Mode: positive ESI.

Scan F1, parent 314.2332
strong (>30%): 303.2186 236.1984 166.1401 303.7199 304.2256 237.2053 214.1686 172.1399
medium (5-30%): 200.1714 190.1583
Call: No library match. No confident formula. RT 7.0 min.

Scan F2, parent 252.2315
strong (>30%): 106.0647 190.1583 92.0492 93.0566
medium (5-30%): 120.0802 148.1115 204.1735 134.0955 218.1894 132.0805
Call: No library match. Tentative formulas, best first: C16H30NO+ 0.86. The first would be C16H29NO as [M+H]+. Assuming C16H30NO+: main product ions: 218.1894 C15H24N+, 204.1735 C14H22N+, 134.0955 C9H12N+, 106.0647 C7H8N+, 92.0492 C6H6N+. RT 7.0 min.

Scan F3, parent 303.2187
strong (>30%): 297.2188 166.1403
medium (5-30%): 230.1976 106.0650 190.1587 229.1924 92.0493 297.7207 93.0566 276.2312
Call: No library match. No confident formula. Low-mass fragments fit 106.0650 C7H8N+, 92.0493 C6H6N+. RT 7.0 min.

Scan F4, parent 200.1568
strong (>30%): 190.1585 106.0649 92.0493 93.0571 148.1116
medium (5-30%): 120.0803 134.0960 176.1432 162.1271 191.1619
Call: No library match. No confident formula. RT 7.1 min.

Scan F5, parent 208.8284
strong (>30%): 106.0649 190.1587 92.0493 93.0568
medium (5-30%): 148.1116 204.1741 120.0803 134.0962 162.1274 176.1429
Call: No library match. No confident formula. RT 7.1 min.

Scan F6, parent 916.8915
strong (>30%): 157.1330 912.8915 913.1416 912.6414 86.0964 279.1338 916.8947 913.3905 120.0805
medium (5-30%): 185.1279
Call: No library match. No confident formula. Low-mass fragments fit 86.0964 C5H12N+. RT 7.1 min.

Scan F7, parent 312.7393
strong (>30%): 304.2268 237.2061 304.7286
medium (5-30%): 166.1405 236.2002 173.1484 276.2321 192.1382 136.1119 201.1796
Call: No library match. No confident formula. RT 7.2 min.

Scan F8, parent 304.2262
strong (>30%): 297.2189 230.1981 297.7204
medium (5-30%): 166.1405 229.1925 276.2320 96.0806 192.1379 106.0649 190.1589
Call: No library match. No confident formula. Losses from the precursor: CO to 276.2320, C2H5NO2 to 229.1925. Low-mass fragments fit 106.0649 C7H8N+, 96.0806 C6H10N+. RT 7.2 min.

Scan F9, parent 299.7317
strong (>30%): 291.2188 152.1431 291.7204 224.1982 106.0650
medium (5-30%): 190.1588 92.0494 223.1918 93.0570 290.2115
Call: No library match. No confident formula. Low-mass fragments fit 92.0494 C6H6N+. RT 7.2 min.

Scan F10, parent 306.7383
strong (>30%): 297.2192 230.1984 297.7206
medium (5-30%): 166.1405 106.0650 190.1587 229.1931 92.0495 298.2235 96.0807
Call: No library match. No confident formula. Low-mass fragments fit 106.0650 C7H8N+, 96.0807 C6H10N+, 92.0495 C6H6N+. RT 7.2 min.

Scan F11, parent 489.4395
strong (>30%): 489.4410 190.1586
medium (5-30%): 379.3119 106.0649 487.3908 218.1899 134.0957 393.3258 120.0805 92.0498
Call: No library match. No confident formula. Low-mass fragments fit 106.0649 C7H8N+, 92.0498 C6H6N+. RT 7.3 min.

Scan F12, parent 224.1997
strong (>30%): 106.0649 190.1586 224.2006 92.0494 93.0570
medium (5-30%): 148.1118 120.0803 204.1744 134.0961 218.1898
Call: Likely formula C14H25NO ([M+H]+, ion C14H26NO+). This scan alone may not settle the call. RT 7.3 min.
Fragment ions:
  224.2006: C14H26NO+ (precursor)
  106.0649: C7H8N+
  92.0494: C6H6N+
Ranked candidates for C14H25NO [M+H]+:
  0.20 10-oxa-8-azatricyclo[9.5.0.03,8]hexadecane, C1CCC2CC3CCCCN3COC2CC1
  0.80 something else

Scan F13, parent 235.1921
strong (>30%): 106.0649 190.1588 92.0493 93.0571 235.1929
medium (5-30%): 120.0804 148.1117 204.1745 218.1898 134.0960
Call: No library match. Tentative formulas, best first: C13H23N4+ 0.14. Low-mass fragments fit 148.1117 C10H14N+, 134.0960 C9H12N+, 106.0649 C7H8N+, 92.0493 C6H6N+. RT 7.3 min.

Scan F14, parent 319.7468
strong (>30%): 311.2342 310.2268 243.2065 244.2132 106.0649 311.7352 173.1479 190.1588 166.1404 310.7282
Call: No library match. No confident formula. Low-mass fragments fit 106.0649 C7H8N+. RT 7.3 min.

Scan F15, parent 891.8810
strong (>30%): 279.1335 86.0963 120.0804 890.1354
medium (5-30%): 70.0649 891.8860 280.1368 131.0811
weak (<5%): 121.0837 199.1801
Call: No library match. No confident formula. Low-mass fragments fit 86.0963 C5H12N+, 70.0649 C4H8N+. RT 7.3 min.

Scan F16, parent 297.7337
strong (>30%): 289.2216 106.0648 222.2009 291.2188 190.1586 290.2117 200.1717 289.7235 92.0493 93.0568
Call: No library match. No confident formula. Low-mass fragments fit 92.0493 C6H6N+. RT 7.4 min.

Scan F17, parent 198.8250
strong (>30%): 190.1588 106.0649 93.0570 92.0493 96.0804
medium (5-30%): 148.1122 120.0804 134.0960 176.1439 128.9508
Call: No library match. No confident formula. RT 7.4 min.

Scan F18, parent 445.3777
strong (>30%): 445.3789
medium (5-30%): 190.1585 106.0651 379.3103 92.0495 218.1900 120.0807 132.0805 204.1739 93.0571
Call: Best ion formula, uncertain: C28H49N2O2+. RT 7.4 min.
Fragment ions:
  445.3789: C28H49N2O2+ (precursor)
  379.3103: C26H39N2+
  218.1900: C15H24N+
  204.1739: C14H22N+
  132.0805: C9H10N+
  106.0651: C7H8N+
  92.0495: C6H6N+

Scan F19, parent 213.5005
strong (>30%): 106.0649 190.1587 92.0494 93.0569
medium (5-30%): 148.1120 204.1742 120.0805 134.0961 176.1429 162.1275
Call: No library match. No confident formula. RT 7.4 min.

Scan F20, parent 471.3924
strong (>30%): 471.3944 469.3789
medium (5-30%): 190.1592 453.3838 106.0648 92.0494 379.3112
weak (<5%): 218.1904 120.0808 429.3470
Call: Best ion formula, uncertain: C30H51N2O2+. RT 7.4 min.

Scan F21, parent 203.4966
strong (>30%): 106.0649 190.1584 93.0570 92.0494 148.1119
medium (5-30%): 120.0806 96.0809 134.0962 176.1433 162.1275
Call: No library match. No confident formula. RT 7.5 min.

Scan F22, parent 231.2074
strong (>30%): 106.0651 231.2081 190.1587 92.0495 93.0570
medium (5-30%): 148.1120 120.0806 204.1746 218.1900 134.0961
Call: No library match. No confident formula. RT 7.5 min.

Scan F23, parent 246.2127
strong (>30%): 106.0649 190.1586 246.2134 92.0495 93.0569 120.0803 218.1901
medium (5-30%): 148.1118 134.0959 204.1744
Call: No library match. No confident formula. RT 7.5 min.

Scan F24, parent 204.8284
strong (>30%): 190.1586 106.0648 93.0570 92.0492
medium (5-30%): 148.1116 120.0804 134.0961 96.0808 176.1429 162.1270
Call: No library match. No confident formula. RT 7.5 min.

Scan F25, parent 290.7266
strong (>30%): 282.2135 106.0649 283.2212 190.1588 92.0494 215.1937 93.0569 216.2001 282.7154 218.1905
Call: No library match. No confident formula. RT 7.5 min.

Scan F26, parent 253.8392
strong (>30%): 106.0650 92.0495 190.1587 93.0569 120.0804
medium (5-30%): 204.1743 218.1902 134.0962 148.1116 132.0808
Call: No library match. No confident formula. RT 7.5 min.

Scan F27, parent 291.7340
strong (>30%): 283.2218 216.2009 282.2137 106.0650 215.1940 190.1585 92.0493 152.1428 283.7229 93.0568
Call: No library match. No confident formula. RT 7.5 min.

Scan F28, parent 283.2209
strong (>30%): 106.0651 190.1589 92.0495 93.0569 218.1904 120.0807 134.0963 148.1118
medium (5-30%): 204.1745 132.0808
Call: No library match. No confident formula. RT 7.6 min.

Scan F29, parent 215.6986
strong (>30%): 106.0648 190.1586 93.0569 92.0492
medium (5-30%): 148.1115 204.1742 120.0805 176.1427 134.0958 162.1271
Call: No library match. No confident formula. RT 7.6 min.

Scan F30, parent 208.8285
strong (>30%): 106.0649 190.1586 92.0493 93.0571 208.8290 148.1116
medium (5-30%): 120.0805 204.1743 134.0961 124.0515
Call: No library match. No confident formula. RT 7.6 min.

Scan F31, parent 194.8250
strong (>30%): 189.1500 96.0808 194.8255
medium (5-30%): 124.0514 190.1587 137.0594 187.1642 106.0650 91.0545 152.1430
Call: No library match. No confident formula. RT 7.6 min.

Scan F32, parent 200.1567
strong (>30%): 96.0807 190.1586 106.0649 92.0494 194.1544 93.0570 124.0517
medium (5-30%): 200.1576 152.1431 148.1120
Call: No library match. No confident formula. RT 7.6 min.

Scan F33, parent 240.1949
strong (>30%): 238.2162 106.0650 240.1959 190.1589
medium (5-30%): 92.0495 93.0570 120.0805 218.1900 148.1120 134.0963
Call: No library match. No confident formula. RT 7.6 min.

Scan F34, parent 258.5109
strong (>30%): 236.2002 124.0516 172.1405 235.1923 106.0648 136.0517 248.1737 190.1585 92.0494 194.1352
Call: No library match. No confident formula. RT 7.6 min.

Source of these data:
Species: Xestospongia (sponge)
Study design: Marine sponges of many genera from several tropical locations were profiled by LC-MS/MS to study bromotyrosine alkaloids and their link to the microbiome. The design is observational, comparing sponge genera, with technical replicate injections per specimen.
Material: frozen sponge tissue
Extract: dichloromethane-methanol (1:1)
Setting: Solomon Islands
Method: C18 reversed phase, positive ESI, Bruker ImpactII Qq-TOF
Study: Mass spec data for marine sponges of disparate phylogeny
